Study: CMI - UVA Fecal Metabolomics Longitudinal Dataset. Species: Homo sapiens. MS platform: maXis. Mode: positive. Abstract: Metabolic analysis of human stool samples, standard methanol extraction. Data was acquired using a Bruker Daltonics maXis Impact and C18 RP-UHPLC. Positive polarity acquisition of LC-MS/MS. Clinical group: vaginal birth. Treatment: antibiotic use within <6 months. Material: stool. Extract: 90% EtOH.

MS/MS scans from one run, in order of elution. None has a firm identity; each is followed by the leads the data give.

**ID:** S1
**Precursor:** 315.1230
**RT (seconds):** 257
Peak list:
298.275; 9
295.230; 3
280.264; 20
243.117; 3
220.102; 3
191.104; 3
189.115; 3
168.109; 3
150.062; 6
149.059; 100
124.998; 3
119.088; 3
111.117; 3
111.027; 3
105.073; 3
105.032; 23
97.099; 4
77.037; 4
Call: Tentatively Diethylene glycol dibenzoate, O=C(OCCOCCOC(=O)c1ccccc1)c1ccccc1 (C18H18O5, [M+H]+). Estimated probability 0.52.
Candidates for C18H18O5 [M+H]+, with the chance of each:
Diethylene glycol dibenzoate, O=C(OCCOCCOC(=O)c1ccccc1)c1ccccc1, p=52%
not listed, p=48%
Peak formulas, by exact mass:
105.032: C7H5O+
149.059: C9H9O2+

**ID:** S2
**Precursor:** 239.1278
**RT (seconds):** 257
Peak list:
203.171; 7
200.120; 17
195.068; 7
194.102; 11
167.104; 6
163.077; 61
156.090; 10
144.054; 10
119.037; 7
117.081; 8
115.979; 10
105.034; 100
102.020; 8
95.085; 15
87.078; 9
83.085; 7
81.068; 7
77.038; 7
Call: Ion C13H19O4+, likely [M+H]+ of C13H18O4; structure open. Class: Benzene and substituted derivatives. Estimated probability 0.75.
Peak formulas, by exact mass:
77.038: C6H5+
83.085: C6H11+
95.085: C7H11+
105.034: C7H5O+

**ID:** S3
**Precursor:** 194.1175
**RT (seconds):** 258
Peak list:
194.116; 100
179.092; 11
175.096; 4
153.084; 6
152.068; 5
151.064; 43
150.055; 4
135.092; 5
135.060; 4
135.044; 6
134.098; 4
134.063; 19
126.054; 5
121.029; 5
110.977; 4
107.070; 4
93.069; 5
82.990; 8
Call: Ion C11H16NO2+, likely [M+H]+ of C11H15NO2; structure open.

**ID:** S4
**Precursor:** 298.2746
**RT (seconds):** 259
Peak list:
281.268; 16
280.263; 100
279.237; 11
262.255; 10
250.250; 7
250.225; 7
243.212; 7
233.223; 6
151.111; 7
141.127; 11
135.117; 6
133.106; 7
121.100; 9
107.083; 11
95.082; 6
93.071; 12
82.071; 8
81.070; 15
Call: Tentative composition C18H36NO2+. Estimated probability 0.83.
Peak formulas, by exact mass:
81.070: C6H9+
135.117: C10H15+
141.127: C9H17O+
151.111: C10H15O+
280.263: C18H34NO+ (H2O lost)

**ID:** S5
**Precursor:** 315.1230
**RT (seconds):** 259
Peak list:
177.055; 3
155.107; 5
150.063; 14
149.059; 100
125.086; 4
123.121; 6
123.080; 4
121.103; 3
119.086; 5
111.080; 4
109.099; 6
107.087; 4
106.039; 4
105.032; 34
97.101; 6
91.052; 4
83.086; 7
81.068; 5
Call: Tentatively Diethylene glycol dibenzoate, O=C(OCCOCCOC(=O)c1ccccc1)c1ccccc1 (C18H18O5, [M+H]+). Estimated probability 0.52.
Candidates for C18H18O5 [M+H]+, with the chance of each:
Diethylene glycol dibenzoate, O=C(OCCOCCOC(=O)c1ccccc1)c1ccccc1, p=52%
not listed, p=48%
Peak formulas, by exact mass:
83.086: C6H11+
97.101: C7H13+
105.032: C7H5O+
119.086: C9H11+
149.059: C9H9O2+

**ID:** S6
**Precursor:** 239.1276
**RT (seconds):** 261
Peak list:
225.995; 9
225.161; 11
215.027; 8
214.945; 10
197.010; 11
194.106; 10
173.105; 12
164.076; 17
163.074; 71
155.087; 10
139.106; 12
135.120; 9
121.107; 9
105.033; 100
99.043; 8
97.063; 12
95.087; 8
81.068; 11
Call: Tentative composition C13H19O4+. Estimated probability 0.82.
Peak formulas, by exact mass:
105.033: C7H5O+
163.074: C10H11O2+ (C3H8O2 lost)

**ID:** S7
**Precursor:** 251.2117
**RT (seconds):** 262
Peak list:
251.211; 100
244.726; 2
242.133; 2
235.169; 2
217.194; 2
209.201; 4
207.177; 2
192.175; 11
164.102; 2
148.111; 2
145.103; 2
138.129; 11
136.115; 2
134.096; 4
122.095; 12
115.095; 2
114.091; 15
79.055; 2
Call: Ion C15H27N2O+, likely [M+H]+ of C15H26N2O; structure open.

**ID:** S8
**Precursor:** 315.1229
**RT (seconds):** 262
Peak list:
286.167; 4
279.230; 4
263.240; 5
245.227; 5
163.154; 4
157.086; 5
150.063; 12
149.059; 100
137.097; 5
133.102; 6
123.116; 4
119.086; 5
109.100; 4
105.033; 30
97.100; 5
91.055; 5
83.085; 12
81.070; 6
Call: [M+H]+ of C18H18O5; a weak lead is Diethylene glycol dibenzoate, O=C(OCCOCCOC(=O)c1ccccc1)c1ccccc1 or something close to it. Estimated probability 0.58.
Candidates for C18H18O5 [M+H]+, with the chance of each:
Diethylene glycol dibenzoate, O=C(OCCOCCOC(=O)c1ccccc1)c1ccccc1, p=43%
not listed, p=57%
Peak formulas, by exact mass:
81.070: C6H9+
83.085: C6H11+
105.033: C7H5O+
133.102: C10H13+
149.059: C9H9O2+
157.086: C8H13O3+

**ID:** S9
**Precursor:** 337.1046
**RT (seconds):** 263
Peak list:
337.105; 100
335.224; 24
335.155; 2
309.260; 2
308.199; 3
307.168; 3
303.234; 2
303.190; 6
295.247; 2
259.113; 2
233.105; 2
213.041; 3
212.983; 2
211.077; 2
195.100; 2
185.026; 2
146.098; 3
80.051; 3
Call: Tentative composition C18H18NaO5+. This ion alone may not settle the call.

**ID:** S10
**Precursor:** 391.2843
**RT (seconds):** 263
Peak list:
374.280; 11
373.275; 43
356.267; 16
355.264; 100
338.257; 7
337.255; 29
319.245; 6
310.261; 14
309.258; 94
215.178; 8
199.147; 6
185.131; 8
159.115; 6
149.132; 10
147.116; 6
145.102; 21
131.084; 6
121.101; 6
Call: The ion is C24H39O4+. A better scan would help confirm this.

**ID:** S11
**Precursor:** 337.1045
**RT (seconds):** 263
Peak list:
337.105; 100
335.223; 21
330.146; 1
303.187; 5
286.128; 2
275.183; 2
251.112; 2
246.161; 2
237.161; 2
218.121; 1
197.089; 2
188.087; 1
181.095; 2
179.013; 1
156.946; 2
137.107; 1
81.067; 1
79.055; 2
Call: Tentative composition C18H18NaO5+. This ion alone may not settle the call.

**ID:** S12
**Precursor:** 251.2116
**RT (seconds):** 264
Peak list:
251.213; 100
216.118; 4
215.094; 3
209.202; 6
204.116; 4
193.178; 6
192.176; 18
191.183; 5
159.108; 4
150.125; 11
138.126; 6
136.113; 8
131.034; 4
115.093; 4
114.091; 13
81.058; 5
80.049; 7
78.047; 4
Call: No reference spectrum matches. No formula scored well. Low-mass fragments fit 114.091 C6H12NO+, 80.049 C5H6N+.

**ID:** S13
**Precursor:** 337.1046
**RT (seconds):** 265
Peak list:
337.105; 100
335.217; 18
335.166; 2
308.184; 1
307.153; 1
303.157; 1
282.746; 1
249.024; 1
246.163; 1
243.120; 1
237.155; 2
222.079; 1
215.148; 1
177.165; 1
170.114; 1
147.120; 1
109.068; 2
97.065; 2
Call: Tentative composition C18H18NaO5+. This ion alone may not settle the call.

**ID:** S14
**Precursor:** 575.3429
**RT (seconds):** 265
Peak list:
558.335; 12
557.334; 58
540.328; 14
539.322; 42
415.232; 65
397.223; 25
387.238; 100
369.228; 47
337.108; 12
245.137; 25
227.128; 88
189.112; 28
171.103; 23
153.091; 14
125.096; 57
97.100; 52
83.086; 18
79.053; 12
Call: Tentative composition C29H51O11+.
Peak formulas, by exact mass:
79.053: C6H7+
83.086: C6H11+
97.100: C7H13+
125.096: C8H13O+
153.091: C9H13O2+
189.112: C9H17O4+
245.137: C12H21O5+
387.238: C20H35O7+
415.232: C21H35O8+

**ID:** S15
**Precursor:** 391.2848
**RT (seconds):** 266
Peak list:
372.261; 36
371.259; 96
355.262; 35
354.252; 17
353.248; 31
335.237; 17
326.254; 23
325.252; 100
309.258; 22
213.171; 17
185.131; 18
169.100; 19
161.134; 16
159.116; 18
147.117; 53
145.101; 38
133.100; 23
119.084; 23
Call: The ion is C24H39O4+. A better scan would help confirm this. Estimated probability 0.94.
Peak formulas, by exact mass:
119.084: C9H11+
133.100: C10H13+
145.101: C11H13+
147.117: C11H15+
159.116: C12H15+
169.100: C13H13+
309.258: C23H33+ (CH6O4 lost)
325.252: C23H33O+ (CH6O3 lost)
355.262: C24H35O2+ (2 H2O lost)

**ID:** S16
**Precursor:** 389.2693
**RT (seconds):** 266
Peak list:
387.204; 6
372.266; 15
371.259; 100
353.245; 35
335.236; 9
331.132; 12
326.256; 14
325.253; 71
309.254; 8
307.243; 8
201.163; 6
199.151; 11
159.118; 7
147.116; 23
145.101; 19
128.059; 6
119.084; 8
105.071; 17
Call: The ion is C24H37O4+. A better scan would help confirm this.

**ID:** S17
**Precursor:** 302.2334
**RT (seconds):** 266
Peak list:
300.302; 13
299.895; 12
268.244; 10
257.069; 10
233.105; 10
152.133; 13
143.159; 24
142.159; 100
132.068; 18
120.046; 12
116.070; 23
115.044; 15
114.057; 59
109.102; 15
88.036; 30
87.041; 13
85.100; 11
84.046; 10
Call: Tentative composition C16H32NO4+. A better scan would help confirm this. Much of the strong signal is not assigned to this ion.

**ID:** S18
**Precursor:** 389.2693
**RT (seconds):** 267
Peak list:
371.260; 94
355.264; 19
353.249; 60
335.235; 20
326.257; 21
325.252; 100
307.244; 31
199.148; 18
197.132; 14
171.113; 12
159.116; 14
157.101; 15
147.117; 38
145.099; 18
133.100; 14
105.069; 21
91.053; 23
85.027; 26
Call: The ion is C24H37O4+. A better scan would help confirm this.

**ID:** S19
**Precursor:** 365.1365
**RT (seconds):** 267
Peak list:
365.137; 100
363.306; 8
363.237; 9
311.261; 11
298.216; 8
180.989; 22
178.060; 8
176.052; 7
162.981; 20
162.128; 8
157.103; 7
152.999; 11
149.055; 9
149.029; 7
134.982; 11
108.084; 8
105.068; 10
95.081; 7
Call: Tentative composition C20H22NaO5+. This ion alone may not settle the call.

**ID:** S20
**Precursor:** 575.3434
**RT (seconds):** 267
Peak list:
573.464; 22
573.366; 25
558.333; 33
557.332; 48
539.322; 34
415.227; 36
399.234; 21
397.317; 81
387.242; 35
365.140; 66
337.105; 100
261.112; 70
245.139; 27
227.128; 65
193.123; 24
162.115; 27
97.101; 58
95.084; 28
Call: Tentative composition C29H51O11+. A better scan would help confirm this.

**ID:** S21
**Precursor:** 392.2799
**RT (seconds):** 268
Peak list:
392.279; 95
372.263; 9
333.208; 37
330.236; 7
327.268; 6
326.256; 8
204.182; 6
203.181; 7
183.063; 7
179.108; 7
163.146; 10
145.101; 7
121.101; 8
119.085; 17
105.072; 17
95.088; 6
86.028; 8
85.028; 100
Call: Tentative composition C23H38NO4+. Estimated probability 0.83.
Peak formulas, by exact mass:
85.028: C4H5O2+
119.085: C9H11+
121.101: C9H13+
145.101: C11H13+
392.279: C23H38NO4+ precursor

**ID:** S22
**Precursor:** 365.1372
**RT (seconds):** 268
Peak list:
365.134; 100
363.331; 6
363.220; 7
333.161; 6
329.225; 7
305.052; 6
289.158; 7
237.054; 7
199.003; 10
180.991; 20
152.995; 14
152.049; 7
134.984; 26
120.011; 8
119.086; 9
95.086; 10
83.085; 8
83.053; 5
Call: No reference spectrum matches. No formula scored well. Low-mass fragments fit 152.049 C11H6N+, 119.086 C9H11+, 83.085 C6H11+.

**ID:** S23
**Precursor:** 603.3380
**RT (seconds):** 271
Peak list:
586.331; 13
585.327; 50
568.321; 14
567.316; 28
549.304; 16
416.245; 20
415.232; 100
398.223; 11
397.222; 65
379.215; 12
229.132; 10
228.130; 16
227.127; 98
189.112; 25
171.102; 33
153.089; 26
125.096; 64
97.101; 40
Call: Tentative composition C30H51O12+.
Peak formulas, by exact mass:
97.101: C7H13+
125.096: C8H13O+
171.102: C9H15O3+
189.112: C9H17O4+
227.127: C12H19O4+
415.232: C21H35O8+
549.304: C30H45O9+ (3 H2O lost)
567.316: C30H47O10+ (2 H2O lost)
585.327: C30H49O11+ (H2O lost)

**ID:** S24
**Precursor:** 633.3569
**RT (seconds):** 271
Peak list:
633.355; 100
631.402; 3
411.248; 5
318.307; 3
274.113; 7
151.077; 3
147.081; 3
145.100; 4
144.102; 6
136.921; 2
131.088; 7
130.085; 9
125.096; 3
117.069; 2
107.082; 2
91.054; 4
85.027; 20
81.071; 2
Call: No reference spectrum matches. No formula scored well. Low-mass fragments fit 117.069 C9H9+, 91.054 C7H7+. Often a marker: 91.054 (benzyl or tropylium); isomers are possible.

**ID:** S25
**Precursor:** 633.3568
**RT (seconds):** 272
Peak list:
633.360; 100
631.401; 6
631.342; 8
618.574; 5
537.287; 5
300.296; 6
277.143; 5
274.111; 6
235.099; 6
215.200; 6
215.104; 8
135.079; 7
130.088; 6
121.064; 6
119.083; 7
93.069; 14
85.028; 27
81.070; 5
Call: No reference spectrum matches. No formula scored well. Low-mass fragments fit 85.028 C4H5O2+, 81.070 C6H9+.
